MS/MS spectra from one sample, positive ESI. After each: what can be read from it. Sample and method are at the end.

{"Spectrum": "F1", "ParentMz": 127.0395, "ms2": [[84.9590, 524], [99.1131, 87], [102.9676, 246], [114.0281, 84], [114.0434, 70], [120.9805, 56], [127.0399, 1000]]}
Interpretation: Likely inorganic or metal-containing ion. Retention time: 37 s.

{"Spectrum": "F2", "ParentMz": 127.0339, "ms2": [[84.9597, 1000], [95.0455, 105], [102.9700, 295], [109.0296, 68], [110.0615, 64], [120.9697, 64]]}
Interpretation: Likely inorganic or metal-containing ion. Retention time: 65 s.

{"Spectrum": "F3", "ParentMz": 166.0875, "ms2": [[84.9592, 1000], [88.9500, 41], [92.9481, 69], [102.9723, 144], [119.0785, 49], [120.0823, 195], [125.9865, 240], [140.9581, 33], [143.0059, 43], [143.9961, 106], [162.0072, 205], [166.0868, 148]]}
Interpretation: Ion formula probably C9H12NO2+. This scan alone may not settle the call. Some main peaks are unassigned, so the spectrum may be mixed. Retention time: 32 s.

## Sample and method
Instrument: impact
Run type: blank
Method: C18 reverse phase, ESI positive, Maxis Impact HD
Data set: Malawi Legume Study
Tags: Stool, metabolomics
Repository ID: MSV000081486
